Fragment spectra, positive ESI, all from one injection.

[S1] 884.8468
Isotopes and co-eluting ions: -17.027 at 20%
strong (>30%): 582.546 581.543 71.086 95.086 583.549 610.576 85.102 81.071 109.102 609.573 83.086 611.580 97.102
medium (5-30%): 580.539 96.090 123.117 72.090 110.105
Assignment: By mass alone: 109.102 C8H13+, 97.102 C7H13+, 95.086 C7H11+, 85.102 C6H13+, 83.086 C6H11+, 81.071 C6H9+, 71.086 C5H11+. Formula: undetermined. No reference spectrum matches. Retention time: 24.2 min. CE 27.5.

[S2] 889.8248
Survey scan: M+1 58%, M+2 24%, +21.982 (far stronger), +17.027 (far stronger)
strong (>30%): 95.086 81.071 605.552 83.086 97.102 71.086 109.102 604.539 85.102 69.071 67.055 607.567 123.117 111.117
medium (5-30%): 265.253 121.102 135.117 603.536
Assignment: Likely formula C57H108O6 ([M+H]+, ion C57H109O6+). Confidence 0.78. Retention time: 23.9 min. CE 27.5.
Annotated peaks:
m/z 607.567 C39H75O4+
m/z 605.552 C39H73O4+
m/z 603.536 C39H71O4+
m/z 265.253 C18H33O+
m/z 111.117 C8H15+
m/z 109.102 C8H13+
m/z 97.102 C7H13+
m/z 95.086 C7H11+
m/z 85.102 C6H13+
m/z 83.086 C6H11+
m/z 81.071 C6H9+
m/z 71.086 C5H11+
m/z 69.071 C5H9+
m/z 67.055 C5H7+

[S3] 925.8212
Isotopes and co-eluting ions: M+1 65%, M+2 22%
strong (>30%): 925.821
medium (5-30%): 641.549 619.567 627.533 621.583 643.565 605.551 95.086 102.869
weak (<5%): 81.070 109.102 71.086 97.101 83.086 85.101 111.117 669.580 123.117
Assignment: Best ion formula, uncertain: C58H110NaO6+. Retention time: 24.4 min. CE 27.5.
Annotated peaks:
m/z 925.821 C58H110NaO6+ (precursor)
m/z 643.565 C40H76NaO4+
m/z 641.549 C40H74NaO4+
m/z 627.533 C39H72NaO4+
m/z 111.117 C8H15+
m/z 109.102 C8H13+
m/z 97.101 C7H13+
m/z 95.086 C7H11+
m/z 85.101 C6H13+
m/z 83.086 C6H11+
m/z 81.070 C6H9+
m/z 71.086 C5H11+

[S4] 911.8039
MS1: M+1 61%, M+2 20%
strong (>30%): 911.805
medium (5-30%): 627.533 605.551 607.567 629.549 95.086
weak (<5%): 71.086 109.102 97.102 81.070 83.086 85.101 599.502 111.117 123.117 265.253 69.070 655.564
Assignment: Likely formula C57H108O6 ([M+Na]+, ion C57H108NaO6+). Class: Glycerolipids. Confidence 0.82. Retention time: 24.0 min. CE 27.5.
Annotated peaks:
m/z 911.805 C57H108NaO6+ (precursor)
m/z 627.533 C39H72NaO4+
m/z 607.567 C37H76NaO4+
m/z 265.253 C18H33O+
m/z 111.117 C8H15+
m/z 109.102 C8H13+
m/z 97.102 C7H13+
m/z 95.086 C7H11+
m/z 85.101 C6H13+
m/z 83.086 C6H11+
m/z 81.070 C6H9+
m/z 71.086 C5H11+
m/z 69.070 C5H9+

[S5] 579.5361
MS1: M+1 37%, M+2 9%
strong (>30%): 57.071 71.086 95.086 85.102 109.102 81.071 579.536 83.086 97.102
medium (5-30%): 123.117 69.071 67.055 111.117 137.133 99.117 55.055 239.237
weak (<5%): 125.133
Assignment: Likely formula C37H72O5 ([M+H-H2O]+, ion C37H71O4+). Class: Glycerolipids. Confidence 0.86. Retention time: 24.2 min. CE 27.5.
Annotated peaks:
m/z 579.536 C37H71O4+ (precursor)
m/z 239.237 C16H31O+
m/z 137.133 C10H17+
m/z 111.117 C8H15+
m/z 109.102 C8H13+
m/z 99.117 C7H15+
m/z 97.102 C7H13+
m/z 95.086 C7H11+
m/z 85.102 C6H13+
m/z 83.086 C6H11+
m/z 81.071 C6H9+
m/z 71.086 C5H11+
m/z 69.071 C5H9+
m/z 67.055 C5H7+
m/z 57.071 C4H9+
m/z 55.055 C4H7+

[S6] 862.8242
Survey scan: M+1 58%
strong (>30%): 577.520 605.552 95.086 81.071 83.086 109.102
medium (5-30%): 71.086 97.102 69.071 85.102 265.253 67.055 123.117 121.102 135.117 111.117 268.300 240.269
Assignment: Best ion formula, uncertain: C55H108NO5+. Retention time: 24.0 min. CE 27.5.
Annotated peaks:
m/z 605.552 C39H73O4+
m/z 577.520 C37H69O4+
m/z 268.300 C18H38N+
m/z 265.253 C18H33O+
m/z 240.269 C16H34N+
m/z 111.117 C8H15+
m/z 109.102 C8H13+
m/z 97.102 C7H13+
m/z 95.086 C7H11+
m/z 85.102 C6H13+
m/z 83.086 C6H11+
m/z 81.071 C6H9+
m/z 71.086 C5H11+
m/z 69.071 C5H9+
m/z 67.055 C5H7+

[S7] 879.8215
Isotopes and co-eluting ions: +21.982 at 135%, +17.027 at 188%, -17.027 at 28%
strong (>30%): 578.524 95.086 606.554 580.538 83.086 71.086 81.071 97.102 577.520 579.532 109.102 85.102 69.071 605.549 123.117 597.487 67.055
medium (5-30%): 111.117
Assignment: By mass alone: 111.117 C8H15+, 109.102 C8H13+, 97.102 C7H13+, 95.086 C7H11+, 85.102 C6H13+, 83.086 C6H11+, 81.071 C6H9+, 71.086 C5H11+, 69.071 C5H9+, 67.055 C5H7+. Formula: undetermined. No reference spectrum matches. Retention time: 24.3 min. CE 27.5.

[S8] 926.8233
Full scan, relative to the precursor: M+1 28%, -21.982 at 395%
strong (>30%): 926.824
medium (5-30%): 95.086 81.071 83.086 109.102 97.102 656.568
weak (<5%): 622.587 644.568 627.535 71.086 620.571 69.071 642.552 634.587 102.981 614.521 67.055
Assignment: By mass alone: 109.102 C8H13+, 97.102 C7H13+, 95.086 C7H11+, 83.086 C6H11+, 81.071 C6H9+, 71.086 C5H11+, 69.071 C5H9+, 67.055 C5H7+. Formula: undetermined. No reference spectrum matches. Retention time: 24.0 min. CE 27.5.

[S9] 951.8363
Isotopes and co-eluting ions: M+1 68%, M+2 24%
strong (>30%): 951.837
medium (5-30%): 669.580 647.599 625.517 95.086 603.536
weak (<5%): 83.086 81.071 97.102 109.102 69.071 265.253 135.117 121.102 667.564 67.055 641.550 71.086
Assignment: Likely formula C60H112O6 ([M+Na]+, ion C60H112NaO6+). Class: Glycerolipids. Confidence 0.87. Retention time: 24.2 min. CE 27.5.
Annotated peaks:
m/z 951.837 C60H112NaO6+ (precursor)
m/z 669.580 C42H78NaO4+
m/z 641.550 C40H74NaO4+
m/z 109.102 C8H13+
m/z 97.102 C7H13+
m/z 95.086 C7H11+
m/z 83.086 C6H11+
m/z 81.071 C6H9+
m/z 71.086 C5H11+
m/z 69.071 C5H9+
m/z 67.055 C5H7+

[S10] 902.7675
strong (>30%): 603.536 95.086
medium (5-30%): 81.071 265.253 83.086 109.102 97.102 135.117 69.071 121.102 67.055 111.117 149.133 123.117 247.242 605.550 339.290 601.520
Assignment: By mass alone: 111.117 C8H15+, 109.102 C8H13+, 97.102 C7H13+, 95.086 C7H11+, 83.086 C6H11+, 81.071 C6H9+, 69.071 C5H9+, 67.055 C5H7+. Formula: undetermined. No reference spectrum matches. The spectrum may be mixed. Retention time: 24.1 min. CE 27.5.

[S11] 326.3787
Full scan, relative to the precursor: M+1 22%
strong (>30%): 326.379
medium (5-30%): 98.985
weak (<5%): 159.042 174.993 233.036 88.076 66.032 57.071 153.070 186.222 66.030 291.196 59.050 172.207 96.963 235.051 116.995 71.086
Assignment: Best ion formula, uncertain: C22H48N+. Retention time: 24.2 min. CE 27.5.

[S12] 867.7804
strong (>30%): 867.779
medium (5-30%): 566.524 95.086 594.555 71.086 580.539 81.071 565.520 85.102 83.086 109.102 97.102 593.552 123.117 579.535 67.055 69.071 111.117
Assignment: Best ion formula, uncertain: C55H104NaO5+. This ion alone may not settle the call. Confidence 0.86. The spectrum may be mixed. Retention time: 23.9 min. CE 27.5.
Annotated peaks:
m/z 867.779 C55H104NaO5+ (precursor)
m/z 111.117 C8H15+
m/z 109.102 C8H13+
m/z 97.102 C7H13+
m/z 95.086 C7H11+
m/z 85.102 C6H13+
m/z 83.086 C6H11+
m/z 81.071 C6H9+
m/z 71.086 C5H11+
m/z 69.071 C5H9+
m/z 67.055 C5H7+

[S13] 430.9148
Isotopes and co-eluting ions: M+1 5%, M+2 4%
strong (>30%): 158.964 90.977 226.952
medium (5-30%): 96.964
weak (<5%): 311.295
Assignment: Probably not a sample metabolite as such: salt cluster ion, C6H6O12Na7+. Confidence 0.84. Retention time: 24.0 min. CE 27.5.

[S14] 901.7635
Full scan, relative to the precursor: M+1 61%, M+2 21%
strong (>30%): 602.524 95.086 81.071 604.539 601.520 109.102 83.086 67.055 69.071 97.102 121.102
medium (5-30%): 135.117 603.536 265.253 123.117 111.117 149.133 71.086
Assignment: Composition C55H106KO6+; not identified further. Class: Glycerolipids. This ion alone may not settle the call. Confidence 0.98. Retention time: 24.3 min. CE 27.5.
Annotated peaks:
m/z 603.536 C39H71O4+
m/z 265.253 C18H33O+
m/z 111.117 C8H15+
m/z 109.102 C8H13+
m/z 97.102 C7H13+
m/z 95.086 C7H11+
m/z 83.086 C6H11+
m/z 81.071 C6H9+
m/z 71.086 C5H11+
m/z 69.071 C5H9+
m/z 67.055 C5H7+

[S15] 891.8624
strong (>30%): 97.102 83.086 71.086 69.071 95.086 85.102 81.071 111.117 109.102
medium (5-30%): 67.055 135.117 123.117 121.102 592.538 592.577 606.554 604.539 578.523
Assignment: Best ion formula, uncertain: C57H112NO5+. Retention time: 23.9 min. CE 27.5.

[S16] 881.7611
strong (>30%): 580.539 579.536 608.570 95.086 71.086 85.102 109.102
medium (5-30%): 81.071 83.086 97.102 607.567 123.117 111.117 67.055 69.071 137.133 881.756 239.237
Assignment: Best ion formula, uncertain: C55H102NaO6+. A better scan would help confirm this. Confidence 0.71. The spectrum may be mixed. Retention time: 24.3 min. CE 27.5.
Annotated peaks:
m/z 881.756 C55H102NaO6+ (precursor)
m/z 137.133 C10H17+
m/z 111.117 C8H15+
m/z 109.102 C8H13+
m/z 97.102 C7H13+
m/z 95.086 C7H11+
m/z 85.102 C6H13+
m/z 83.086 C6H11+
m/z 81.071 C6H9+
m/z 71.086 C5H11+
m/z 69.071 C5H9+
m/z 67.055 C5H7+

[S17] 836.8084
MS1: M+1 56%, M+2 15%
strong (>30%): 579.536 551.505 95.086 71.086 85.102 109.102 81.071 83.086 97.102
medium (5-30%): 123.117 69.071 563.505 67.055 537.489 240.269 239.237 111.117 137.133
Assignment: Best ion formula, uncertain: C53H106NO5+. Confidence 0.80. Retention time: 24.3 min. CE 27.5.
Annotated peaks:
m/z 579.536 C37H71O4+
m/z 551.505 C35H67O4+
m/z 537.489 C34H65O4+
m/z 240.269 C16H34N+
m/z 239.237 C16H31O+
m/z 137.133 C10H17+
m/z 111.117 C8H15+
m/z 109.102 C8H13+
m/z 97.102 C7H13+
m/z 95.086 C7H11+
m/z 85.102 C6H13+
m/z 83.086 C6H11+
m/z 81.071 C6H9+
m/z 71.086 C5H11+
m/z 69.071 C5H9+
m/z 67.055 C5H7+

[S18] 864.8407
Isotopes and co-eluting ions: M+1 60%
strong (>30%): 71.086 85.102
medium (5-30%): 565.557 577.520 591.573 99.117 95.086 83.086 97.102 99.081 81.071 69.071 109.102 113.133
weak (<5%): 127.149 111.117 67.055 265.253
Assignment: Best ion formula, uncertain: C55H110NO5+. Retention time: 24.4 min. CE 27.5.
Annotated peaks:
m/z 591.573 C39H75O3+
m/z 565.557 C37H73O3+
m/z 127.149 C9H19+
m/z 113.133 C8H17+
m/z 111.117 C8H15+
m/z 109.102 C8H13+
m/z 99.117 C7H15+
m/z 99.081 C6H11O+
m/z 97.102 C7H13+
m/z 95.086 C7H11+
m/z 85.102 C6H13+
m/z 83.086 C6H11+
m/z 81.071 C6H9+
m/z 71.086 C5H11+
m/z 69.071 C5H9+
m/z 67.055 C5H7+

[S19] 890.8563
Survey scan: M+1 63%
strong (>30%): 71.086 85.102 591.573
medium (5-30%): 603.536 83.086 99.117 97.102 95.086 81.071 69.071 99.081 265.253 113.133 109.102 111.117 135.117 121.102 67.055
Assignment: Best ion formula, uncertain: C57H112NO5+. Retention time: 24.1 min. CE 27.5.
Annotated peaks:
m/z 591.573 C39H75O3+
m/z 265.253 C18H33O+
m/z 113.133 C8H17+
m/z 111.117 C8H15+
m/z 109.102 C8H13+
m/z 99.117 C7H15+
m/z 99.081 C6H11O+
m/z 97.102 C7H13+
m/z 95.086 C7H11+
m/z 85.102 C6H13+
m/z 83.086 C6H11+
m/z 81.071 C6H9+
m/z 71.086 C5H11+
m/z 69.071 C5H9+
m/z 67.055 C5H7+

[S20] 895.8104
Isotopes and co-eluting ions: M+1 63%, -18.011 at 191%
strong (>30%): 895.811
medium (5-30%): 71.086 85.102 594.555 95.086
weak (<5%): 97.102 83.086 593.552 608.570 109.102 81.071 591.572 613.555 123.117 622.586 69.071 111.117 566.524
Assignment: Best ion formula, uncertain: C57H108NaO5+. Retention time: 24.1 min. CE 27.5.
Annotated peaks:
m/z 895.811 C57H108NaO5+ (precursor)
m/z 613.555 C39H74NaO3+
m/z 111.117 C8H15+
m/z 109.102 C8H13+
m/z 97.102 C7H13+
m/z 95.086 C7H11+
m/z 85.102 C6H13+
m/z 83.086 C6H11+
m/z 81.071 C6H9+
m/z 71.086 C5H11+
m/z 69.071 C5H9+

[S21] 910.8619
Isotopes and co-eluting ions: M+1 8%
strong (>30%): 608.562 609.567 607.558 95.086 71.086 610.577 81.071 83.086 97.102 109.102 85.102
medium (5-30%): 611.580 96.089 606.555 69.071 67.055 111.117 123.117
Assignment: By mass alone: 111.117 C8H15+, 109.102 C8H13+, 97.102 C7H13+, 95.086 C7H11+, 85.102 C6H13+, 83.086 C6H11+, 81.071 C6H9+, 71.086 C5H11+, 69.071 C5H9+, 67.055 C5H7+. Formula: undetermined. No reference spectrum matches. Retention time: 23.9 min. CE 27.5.

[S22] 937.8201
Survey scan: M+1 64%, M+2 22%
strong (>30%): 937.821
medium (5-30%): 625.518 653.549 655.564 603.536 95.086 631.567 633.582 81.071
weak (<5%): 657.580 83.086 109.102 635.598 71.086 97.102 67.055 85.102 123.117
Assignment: Likely formula C59H110O6 ([M+Na]+, ion C59H110NaO6+). Class: Glycerolipids. Confidence 0.86. Retention time: 24.0 min. CE 27.5.
Annotated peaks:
m/z 937.821 C59H110NaO6+ (precursor)
m/z 655.564 C41H76NaO4+
m/z 653.549 C41H74NaO4+
m/z 625.518 C39H70NaO4+
m/z 109.102 C8H13+
m/z 97.102 C7H13+
m/z 95.086 C7H11+
m/z 85.102 C6H13+
m/z 83.086 C6H11+
m/z 81.071 C6H9+
m/z 71.086 C5H11+
m/z 67.055 C5H7+

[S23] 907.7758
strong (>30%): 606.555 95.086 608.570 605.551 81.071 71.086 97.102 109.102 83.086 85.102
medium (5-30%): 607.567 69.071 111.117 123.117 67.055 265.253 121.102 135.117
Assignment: By mass alone: 111.117 C8H15+, 109.102 C8H13+, 97.102 C7H13+, 95.086 C7H11+, 85.102 C6H13+, 83.086 C6H11+, 81.071 C6H9+, 71.086 C5H11+, 69.071 C5H9+, 67.055 C5H7+. Formula: undetermined. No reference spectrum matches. The spectrum may be mixed. Retention time: 24.3 min. CE 27.5.

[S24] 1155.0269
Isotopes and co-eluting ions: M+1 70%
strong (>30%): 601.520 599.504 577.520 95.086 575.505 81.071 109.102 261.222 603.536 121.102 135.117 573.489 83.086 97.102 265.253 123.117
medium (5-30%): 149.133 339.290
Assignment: Composition C73H136NO8+; not identified further. Class: Glycerolipids. Confidence 0.92. Retention time: 23.8 min. CE 27.5.
Annotated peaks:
m/z 339.290 C21H39O3+
m/z 265.253 C18H33O+
m/z 261.222 C18H29O+
m/z 109.102 C8H13+
m/z 97.102 C7H13+
m/z 95.086 C7H11+
m/z 83.086 C6H11+
m/z 81.071 C6H9+

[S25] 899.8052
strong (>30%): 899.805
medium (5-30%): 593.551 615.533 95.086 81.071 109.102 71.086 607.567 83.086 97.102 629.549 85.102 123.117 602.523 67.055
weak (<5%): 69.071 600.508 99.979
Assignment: By mass alone: 109.102 C8H13+, 97.102 C7H13+, 95.086 C7H11+, 85.102 C6H13+, 83.086 C6H11+, 81.071 C6H9+, 71.086 C5H11+, 69.071 C5H9+, 67.055 C5H7+. Formula: undetermined. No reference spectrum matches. Retention time: 24.2 min. CE 27.5.

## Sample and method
Organism: Homo sapiens
Mass spectrometer: Thermo Q Exactive Orbitrap
Material: adipose tissue
Extract: hexane phase (neutral lipids)
Clinical group: healthy
Sample metadata: extraction phase: HEX; chromatography: Reversed phase; Thermo Accucore C18 (150 x 2.1mm,2.6um); sample source: Gluteal WAT
Study: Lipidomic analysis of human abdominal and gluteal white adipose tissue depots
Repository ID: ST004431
